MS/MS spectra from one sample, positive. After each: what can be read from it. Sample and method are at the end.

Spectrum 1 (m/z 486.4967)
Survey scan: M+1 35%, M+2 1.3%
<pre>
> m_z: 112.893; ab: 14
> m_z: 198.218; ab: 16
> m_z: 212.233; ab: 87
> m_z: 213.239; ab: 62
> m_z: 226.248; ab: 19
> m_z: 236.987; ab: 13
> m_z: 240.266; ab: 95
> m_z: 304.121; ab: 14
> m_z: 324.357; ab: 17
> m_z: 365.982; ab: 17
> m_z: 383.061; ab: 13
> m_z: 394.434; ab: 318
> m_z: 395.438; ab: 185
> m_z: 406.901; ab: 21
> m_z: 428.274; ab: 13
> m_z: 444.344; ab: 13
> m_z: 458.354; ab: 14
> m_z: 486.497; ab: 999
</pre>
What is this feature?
Best ion formula, uncertain: C34H64N+. A better scan would help confirm this. Retention time: 21.7 min. Energy setting: 15.

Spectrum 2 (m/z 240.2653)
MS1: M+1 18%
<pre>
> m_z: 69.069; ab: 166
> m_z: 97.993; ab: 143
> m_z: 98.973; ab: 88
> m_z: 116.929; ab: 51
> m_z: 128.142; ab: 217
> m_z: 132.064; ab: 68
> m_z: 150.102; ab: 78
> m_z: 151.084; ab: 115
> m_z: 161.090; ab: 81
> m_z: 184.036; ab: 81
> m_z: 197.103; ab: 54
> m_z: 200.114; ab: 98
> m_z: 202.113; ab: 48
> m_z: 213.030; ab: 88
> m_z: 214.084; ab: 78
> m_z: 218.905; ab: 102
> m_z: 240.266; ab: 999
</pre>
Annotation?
Composition C16H34N+; not identified further. May be an in-source fragment. Retention time: 21.7 min. Energy setting: 15.

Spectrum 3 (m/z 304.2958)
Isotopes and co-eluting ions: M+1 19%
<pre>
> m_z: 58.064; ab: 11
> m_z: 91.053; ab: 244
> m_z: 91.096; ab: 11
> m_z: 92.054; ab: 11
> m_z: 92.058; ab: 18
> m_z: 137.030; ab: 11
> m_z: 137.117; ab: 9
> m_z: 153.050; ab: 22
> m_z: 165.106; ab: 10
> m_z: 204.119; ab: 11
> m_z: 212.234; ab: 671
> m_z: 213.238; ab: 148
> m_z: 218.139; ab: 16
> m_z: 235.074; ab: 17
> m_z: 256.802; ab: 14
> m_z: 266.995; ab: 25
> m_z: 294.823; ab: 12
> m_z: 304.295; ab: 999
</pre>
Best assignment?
Best ion formula, uncertain: C21H38N+. A better scan would help confirm this. Retention time: 21.7 min. Energy setting: 15.

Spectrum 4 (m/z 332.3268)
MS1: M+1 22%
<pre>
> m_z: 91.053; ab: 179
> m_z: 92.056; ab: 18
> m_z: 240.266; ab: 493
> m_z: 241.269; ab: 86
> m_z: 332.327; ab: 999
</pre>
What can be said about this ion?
[M]+ of C23H42N: Benzyl-dimethyl-tetradecylammonium, CCCCCCCCCCCCCC[N+](C)(C)Cc1ccccc1, or an isomer much like it. Class: Benzene and substituted derivatives. A better scan would help confirm this. Retention time: 21.8 min. Energy setting: 15.
Structure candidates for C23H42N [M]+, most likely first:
  90% Benzyl-dimethyl-tetradecylammonium, CCCCCCCCCCCCCC[N+](C)(C)Cc1ccccc1
  10% not listed
Fragment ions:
  m/z 332.327 precursor
  m/z 240.266 C16H34N+ (loss of C7H8)
  m/z 91.053 C7H7+

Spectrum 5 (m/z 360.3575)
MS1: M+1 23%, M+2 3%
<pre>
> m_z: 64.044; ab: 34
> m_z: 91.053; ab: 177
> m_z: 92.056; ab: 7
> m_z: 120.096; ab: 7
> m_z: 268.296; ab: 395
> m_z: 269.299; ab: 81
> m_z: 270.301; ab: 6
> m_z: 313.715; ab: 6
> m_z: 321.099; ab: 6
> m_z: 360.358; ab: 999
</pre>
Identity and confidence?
[M]+ of C25H46N; probably Cetalkonium, CCCCCCCCCCCCCCCC[N+](C)(C)Cc1ccccc1 or a near isomer. Class: Benzene and substituted derivatives. Retention time: 21.8 min. Energy setting: 15.
Structure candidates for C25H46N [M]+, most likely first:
  80% Cetalkonium, CCCCCCCCCCCCCCCC[N+](C)(C)Cc1ccccc1
  20% not listed
Fragment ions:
  m/z 360.358 precursor
  m/z 268.296 C18H38N+ (loss of C7H8)
  m/z 91.053 C7H7+

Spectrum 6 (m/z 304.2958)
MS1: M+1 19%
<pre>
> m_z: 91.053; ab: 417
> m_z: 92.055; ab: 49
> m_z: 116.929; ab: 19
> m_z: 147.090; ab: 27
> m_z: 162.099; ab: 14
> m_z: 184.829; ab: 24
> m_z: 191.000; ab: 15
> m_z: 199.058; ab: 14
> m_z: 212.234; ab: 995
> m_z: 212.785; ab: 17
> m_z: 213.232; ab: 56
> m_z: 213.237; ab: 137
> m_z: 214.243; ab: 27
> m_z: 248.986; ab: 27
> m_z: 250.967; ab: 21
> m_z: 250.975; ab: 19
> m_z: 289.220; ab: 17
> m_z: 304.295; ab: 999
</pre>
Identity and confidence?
Composition C21H38N+; not identified further. A better scan would help confirm this. Retention time: 21.8 min. Energy setting: 15.

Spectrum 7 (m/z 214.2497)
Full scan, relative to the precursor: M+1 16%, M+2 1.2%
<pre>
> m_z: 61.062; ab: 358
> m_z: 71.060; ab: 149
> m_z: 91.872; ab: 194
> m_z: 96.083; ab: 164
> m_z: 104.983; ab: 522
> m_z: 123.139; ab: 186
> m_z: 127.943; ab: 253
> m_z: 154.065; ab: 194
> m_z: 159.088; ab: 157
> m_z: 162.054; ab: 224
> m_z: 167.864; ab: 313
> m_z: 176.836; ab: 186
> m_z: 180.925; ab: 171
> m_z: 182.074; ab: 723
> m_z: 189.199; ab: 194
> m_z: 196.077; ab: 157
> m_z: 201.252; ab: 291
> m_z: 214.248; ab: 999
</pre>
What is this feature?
Unassigned. Retention time: 21.8 min. Energy setting: 15.

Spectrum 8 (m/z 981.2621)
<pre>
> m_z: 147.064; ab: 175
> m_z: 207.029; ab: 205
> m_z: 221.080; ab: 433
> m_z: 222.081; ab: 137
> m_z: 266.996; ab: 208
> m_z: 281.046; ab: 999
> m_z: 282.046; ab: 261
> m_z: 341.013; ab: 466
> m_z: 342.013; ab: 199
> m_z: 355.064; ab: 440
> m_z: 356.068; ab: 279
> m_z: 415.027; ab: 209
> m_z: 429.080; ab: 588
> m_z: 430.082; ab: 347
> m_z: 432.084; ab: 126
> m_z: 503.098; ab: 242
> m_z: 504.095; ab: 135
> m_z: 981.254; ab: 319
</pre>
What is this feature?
Likely siloxane background ion. A better scan would help confirm this. Retention time: 21.8 min. Energy setting: 15.

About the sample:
MS platform: Waters SYNAPT G2-S
